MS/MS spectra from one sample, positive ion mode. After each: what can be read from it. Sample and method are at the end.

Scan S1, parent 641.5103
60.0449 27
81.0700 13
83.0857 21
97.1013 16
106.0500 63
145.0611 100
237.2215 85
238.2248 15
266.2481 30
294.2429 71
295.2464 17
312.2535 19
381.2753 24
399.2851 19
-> Ion C36H69N2O7+, likely [M+H]+ of C36H68N2O7; structure open. Class: Carboxylic acids and derivatives. It comes off at 414 s.
Assigned peaks: 60.0449 C2H6NO+; 81.0700 C6H9+; 83.0857 C6H11+; 97.1013 C7H13+; 106.0500 C3H8NO3+; 145.0611 C5H9N2O3+; 237.2215 C16H29O+; 266.2481 C17H32NO+; 294.2429 C18H32NO2+; 312.2535 C18H34NO3+; 381.2753 C21H37N2O4+; 399.2851 C21H39N2O5+
Candidates for C36H68N2O7 [M+H]+, with the chance of each: CC(C)CCCCCCCCCCCC(=O)OC(CCCCCCCCCCC(C)C)CC(=O)NCC(=O)NC(CO)C(=O)O: 10%; Topostin D (D640), CCCCCCCCCCCCCC(CC(=O)NCC(=O)NC(CO)C(=O)O)OC(=O)CCCCCCCCCCCC(C)C: 8%; other: 82%

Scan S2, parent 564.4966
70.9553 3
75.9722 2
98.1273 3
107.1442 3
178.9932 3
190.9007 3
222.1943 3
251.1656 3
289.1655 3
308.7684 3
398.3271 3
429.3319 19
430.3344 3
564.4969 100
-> Ion formula C33H67NNaO4+; adduct and structure open. This ion alone may not settle the call. It comes off at 413 s.

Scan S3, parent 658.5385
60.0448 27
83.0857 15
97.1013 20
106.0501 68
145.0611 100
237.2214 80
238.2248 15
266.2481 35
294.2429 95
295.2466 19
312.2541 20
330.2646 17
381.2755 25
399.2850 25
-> [M+NH4]+ of C36H68N2O7; a weak lead is CCCCCCCCCCCCCCCCCCC(=O)OC(CCCCC)CCCCCC(=O)NCC(=O)NC(CO)C(=O)O or something close to it. Class: Carboxylic acids and derivatives. It comes off at 415 s.
Assigned peaks: 60.0448 C2H6NO+; 83.0857 C6H11+; 97.1013 C7H13+; 106.0501 C3H8NO3+; 145.0611 C5H9N2O3+; 237.2214 C16H29O+; 266.2481 C17H32NO+; 294.2429 C18H32NO2+; 312.2541 C18H34NO3+; 330.2646 C18H36NO4+; 399.2850 C21H39N2O5+

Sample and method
Source: Homo sapiens
MS platform: Q Exactive
Preparation in this study: Fecal samples analysed by untargeted LC-MS on a Q Exactive.
Sample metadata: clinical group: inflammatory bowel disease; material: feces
Title: IBD Stool Samples Metabolomics
Keywords: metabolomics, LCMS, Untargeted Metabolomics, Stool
